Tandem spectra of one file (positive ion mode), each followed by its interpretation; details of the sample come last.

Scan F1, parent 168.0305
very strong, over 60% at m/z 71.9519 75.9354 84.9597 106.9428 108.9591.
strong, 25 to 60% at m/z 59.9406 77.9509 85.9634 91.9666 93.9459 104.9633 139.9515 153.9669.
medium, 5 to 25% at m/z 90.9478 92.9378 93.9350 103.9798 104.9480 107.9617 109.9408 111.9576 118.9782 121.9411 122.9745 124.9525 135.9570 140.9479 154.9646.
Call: Likely inorganic or metal-containing ion. It comes off at 751 s.

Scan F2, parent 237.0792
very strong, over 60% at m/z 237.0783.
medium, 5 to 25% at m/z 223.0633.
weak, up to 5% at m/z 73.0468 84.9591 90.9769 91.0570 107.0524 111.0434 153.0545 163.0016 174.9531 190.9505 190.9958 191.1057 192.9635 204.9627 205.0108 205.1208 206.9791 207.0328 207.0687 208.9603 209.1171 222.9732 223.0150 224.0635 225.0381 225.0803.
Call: Likely siloxane background ion. It comes off at 749 s.

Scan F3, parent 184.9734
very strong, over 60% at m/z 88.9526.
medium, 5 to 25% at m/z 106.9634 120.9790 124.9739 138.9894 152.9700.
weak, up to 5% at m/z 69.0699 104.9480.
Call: Likely inorganic or metal-containing ion. It comes off at 751 s.

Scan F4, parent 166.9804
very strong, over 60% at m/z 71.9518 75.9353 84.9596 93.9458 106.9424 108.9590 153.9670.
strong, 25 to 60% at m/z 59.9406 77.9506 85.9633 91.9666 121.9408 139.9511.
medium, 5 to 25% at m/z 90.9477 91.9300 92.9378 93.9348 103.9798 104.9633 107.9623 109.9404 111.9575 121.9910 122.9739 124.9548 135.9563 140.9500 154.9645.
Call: Likely inorganic or metal-containing ion. It comes off at 747 s.

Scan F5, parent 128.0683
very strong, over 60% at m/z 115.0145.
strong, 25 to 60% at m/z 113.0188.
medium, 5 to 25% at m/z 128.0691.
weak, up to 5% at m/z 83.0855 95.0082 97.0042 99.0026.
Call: The ion is C4H11NNaO2+. Another ion of the same compound would help confirm this. Much of the strong signal is not assigned to this ion. It comes off at 748 s.

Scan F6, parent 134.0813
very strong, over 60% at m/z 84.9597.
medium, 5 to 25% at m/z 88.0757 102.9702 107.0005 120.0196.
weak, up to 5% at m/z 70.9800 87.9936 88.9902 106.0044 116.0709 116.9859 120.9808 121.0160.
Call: Best ion formula, uncertain: C5H12NO3+. This spectrum alone may not be enough to confirm it. Much of the strong signal is not assigned to this ion. It comes off at 749 s.

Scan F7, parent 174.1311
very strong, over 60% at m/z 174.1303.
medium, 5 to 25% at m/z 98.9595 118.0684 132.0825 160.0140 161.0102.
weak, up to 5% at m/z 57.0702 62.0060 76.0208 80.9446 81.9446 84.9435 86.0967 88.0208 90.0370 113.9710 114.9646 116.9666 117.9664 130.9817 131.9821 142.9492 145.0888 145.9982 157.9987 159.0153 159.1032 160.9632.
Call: Best ion formula, uncertain: C9H20NS+. This spectrum alone may not be enough to confirm it. It comes off at 747 s.

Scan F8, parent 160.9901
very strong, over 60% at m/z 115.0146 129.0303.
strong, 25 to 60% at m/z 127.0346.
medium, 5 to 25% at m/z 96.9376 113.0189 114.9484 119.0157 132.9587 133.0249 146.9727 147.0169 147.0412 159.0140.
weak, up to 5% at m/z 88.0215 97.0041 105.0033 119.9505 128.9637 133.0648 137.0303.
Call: Likely magnesium adduct ion: MgC7H5OS+. It comes off at 748 s.

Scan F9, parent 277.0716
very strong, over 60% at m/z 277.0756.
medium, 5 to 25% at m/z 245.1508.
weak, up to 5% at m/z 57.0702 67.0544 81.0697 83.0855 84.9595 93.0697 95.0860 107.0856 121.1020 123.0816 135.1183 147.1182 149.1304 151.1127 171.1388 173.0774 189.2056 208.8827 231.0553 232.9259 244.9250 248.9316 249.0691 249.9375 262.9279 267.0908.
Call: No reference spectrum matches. No formula scored well. It comes off at 749 s.

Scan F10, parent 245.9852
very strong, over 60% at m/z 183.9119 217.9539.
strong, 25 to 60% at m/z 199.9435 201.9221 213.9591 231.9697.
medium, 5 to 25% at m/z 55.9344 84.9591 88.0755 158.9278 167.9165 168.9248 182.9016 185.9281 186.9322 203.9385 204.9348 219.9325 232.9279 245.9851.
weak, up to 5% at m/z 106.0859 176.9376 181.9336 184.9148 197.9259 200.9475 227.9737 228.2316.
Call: Likely inorganic or metal-containing ion. It comes off at 748 s.

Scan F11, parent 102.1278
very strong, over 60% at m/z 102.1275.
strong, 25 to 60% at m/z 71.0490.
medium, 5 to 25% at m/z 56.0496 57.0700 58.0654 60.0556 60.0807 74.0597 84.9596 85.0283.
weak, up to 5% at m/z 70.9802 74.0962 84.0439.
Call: The ion is C6H16N+. It comes off at 751 s.

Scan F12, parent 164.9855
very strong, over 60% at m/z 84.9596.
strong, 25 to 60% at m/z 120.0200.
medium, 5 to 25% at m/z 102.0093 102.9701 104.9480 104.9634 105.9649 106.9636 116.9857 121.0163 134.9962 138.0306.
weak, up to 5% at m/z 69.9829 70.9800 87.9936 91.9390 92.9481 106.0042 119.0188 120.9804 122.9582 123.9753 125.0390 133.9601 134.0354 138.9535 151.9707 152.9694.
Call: Likely inorganic or metal-containing ion. It comes off at 747 s.

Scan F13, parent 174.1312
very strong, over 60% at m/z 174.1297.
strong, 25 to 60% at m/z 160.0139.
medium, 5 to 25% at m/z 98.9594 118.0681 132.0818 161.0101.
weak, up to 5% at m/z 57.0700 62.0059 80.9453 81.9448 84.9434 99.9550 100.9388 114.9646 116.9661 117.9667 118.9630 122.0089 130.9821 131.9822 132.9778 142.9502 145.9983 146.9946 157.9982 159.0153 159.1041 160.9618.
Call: Best ion formula, uncertain: C9H20NS+. This spectrum alone may not be enough to confirm it. It comes off at 752 s.

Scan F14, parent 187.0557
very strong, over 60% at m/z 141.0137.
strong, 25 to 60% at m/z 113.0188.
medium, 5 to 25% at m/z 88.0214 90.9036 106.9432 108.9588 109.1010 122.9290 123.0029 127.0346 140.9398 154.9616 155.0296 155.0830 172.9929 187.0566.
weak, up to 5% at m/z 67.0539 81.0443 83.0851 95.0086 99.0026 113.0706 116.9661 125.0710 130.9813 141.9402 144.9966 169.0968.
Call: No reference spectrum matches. No formula scored well. Precursor loses CH4O to 155.0296, C2H6O to 141.0137. It comes off at 748 s.

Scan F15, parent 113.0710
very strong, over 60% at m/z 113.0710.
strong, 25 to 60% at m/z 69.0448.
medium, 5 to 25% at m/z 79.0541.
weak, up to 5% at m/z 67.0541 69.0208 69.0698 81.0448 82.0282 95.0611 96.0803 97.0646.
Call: [M+H]+ of C5H8N2O; best candidate, uncertain: OCCn1ccnc1. It comes off at 751 s.
Structure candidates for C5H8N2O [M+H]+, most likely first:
OCCn1ccnc1: 0.58
something else: 0.42
Assigned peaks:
m/z 113.0710 C5H9N2O+ precursor
m/z 95.0611 C5H7N2+ (loss of H2O)
m/z 82.0282 C4H4NO+ (loss of CH5N)
m/z 81.0448 C4H5N2+ (loss of CH4O)
m/z 69.0448 C3H5N2+ (loss of C2H4O)

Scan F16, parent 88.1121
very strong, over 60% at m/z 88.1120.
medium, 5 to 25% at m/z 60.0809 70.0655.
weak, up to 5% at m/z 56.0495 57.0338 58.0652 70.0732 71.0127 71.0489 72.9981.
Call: Likely formula C5H13N ([M+H]+, ion C5H14N+). It comes off at 746 s.

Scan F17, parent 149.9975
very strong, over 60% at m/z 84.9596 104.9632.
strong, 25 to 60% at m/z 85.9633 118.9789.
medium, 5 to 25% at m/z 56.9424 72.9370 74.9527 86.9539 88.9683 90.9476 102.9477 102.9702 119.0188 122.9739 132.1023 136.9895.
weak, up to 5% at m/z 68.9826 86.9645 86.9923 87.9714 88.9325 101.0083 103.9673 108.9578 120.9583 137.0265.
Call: Likely inorganic or metal-containing ion. It comes off at 746 s.

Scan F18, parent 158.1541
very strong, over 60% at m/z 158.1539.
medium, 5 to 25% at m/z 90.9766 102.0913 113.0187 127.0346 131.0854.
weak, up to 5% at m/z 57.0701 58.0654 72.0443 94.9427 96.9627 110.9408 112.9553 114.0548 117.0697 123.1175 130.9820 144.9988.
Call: Best ion formula, uncertain: C9H20NO+. It comes off at 747 s.

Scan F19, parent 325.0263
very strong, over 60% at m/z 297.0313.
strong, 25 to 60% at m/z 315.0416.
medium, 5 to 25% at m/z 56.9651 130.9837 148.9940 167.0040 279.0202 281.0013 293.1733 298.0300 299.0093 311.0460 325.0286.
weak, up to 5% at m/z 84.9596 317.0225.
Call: Likely calcium adduct ion: CaC9H17O8S+. It comes off at 748 s.

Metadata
Organism or sample type: Mus musculus
Acquired on: Q Exactive HF
Study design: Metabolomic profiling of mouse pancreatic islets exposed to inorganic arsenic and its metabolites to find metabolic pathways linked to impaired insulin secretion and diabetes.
Run details: material: pancreatic islets
Title: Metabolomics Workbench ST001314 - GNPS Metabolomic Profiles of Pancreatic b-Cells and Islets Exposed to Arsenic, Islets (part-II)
